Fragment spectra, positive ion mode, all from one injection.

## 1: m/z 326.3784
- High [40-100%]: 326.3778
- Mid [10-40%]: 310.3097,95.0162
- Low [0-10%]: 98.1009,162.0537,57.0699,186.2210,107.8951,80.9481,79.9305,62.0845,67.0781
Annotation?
Ion formula probably C22H48N+. tR 417 s.

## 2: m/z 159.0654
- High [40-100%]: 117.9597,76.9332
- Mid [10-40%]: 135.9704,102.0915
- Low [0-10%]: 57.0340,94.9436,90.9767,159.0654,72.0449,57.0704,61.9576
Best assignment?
Likely inorganic or metal-containing ion. A better scan would help confirm this. Confidence 0.78. tR 427 s.

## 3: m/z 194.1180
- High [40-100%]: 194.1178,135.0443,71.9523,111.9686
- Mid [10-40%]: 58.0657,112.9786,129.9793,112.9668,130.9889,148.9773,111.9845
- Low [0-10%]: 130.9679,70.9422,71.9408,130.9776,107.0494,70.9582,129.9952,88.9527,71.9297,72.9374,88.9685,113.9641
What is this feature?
Ion C11H16NO2+, likely [M]+ of C11H16NO2; structure open. Much of the strong signal is not assigned to this ion. tR 428 s.

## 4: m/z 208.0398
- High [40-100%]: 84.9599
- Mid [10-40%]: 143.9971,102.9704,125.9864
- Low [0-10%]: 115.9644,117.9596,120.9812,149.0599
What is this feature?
Likely calcium adduct ion: CaC7H10N3O2+. Confidence 0.80. tR 432 s.

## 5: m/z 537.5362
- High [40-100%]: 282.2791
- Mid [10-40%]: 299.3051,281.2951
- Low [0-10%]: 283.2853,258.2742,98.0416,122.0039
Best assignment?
[M+H]+ of C34H68N2O2; a weak lead is N-[2-(hexadecanoylamino)ethyl]hexadecanamide, CCCCCCCCCCCCCCCC(=O)NCCNC(=O)CCCCCCCCCCCCCCC or something close to it. Class: Fatty Acyls. Confidence 0.68. tR 432 s.
Fragment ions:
- 281.2951 C18H37N2+
- 282.2791 C18H36NO+
- 299.3051 C18H39N2O+
Possible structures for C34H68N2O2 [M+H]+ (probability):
- N-[2-(hexadecanoylamino)ethyl]hexadecanamide, CCCCCCCCCCCCCCCC(=O)NCCNC(=O)CCCCCCCCCCCCCCC: 0.68
- other: 0.32

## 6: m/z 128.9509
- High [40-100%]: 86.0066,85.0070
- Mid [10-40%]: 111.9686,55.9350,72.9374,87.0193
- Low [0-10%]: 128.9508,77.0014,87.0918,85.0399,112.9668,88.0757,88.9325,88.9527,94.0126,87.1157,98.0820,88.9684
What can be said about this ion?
Likely inorganic or metal-containing ion. A better scan would help confirm this. Confidence 0.78. tR 433 s.

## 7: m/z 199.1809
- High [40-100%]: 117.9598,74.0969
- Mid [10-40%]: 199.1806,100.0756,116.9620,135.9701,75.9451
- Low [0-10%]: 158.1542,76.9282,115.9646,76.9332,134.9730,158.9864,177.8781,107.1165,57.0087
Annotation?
Ion C11H23N2O+, likely [M+H]+ of C11H22N2O; structure open. Much of the strong signal is not assigned to this ion. tR 434 s.

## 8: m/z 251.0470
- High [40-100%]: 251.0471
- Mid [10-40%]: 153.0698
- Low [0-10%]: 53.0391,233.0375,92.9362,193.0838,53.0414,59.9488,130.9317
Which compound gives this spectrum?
Ion formula probably C12H12O4P+. Confidence 0.51. tR 451 s.
Fragment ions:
- 53.0391 C4H5+
- 153.0698 C12H9+ (loss of H3PO4)
- 233.0375 C12H10O3P+ (loss of H2O)
- 251.0471 C12H12O4P+ precursor
Possible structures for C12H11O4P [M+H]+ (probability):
- (4-phenylphenyl) dihydrogen phosphate, O=P(O)(O)Oc1ccc(-c2ccccc2)cc1: 0.34
- other: 0.66

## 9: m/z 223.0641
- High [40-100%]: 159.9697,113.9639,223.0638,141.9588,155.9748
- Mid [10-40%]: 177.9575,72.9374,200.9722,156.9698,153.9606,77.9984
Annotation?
Likely inorganic or metal-containing ion. Confidence 0.80. tR 454 s.

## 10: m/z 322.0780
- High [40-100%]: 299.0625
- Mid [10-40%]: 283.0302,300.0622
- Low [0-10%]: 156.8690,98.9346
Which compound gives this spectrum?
Likely siloxane background ion. Confidence 0.95. tR 455 s.

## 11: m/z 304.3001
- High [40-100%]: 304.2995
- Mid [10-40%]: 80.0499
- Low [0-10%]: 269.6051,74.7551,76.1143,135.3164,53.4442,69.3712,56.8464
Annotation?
Composition C21H38N+; not identified further. A better scan would help confirm this. tR 456 s.

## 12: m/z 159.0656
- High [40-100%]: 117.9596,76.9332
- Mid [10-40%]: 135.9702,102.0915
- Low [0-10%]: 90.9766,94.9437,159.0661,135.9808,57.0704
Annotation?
Likely inorganic or metal-containing ion. Confidence 0.80. tR 457 s.

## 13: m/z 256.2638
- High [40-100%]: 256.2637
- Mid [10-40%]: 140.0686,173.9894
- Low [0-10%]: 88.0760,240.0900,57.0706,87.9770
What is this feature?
Ion C16H34NO+, likely [M+H]+ of C16H33NO; structure open. tR 457 s.

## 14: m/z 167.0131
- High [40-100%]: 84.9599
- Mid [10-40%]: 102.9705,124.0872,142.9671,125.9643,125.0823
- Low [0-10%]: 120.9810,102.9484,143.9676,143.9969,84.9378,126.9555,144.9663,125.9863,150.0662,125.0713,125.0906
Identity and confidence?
Likely inorganic or metal-containing ion. Confidence 0.80. tR 458 s.

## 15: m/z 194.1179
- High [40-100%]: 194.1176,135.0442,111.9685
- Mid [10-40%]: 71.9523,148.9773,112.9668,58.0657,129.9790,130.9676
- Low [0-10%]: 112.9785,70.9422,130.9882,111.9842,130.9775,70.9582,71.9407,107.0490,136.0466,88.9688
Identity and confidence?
Ion C11H16NO2+, likely [M]+ of C11H16NO2; structure open. tR 458 s.

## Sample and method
Acquired on: Q Exactive
Method: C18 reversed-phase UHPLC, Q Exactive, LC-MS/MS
Material: Sigma chemical standard mixture
Run type: standard
Project: ONR - Primary - Standards
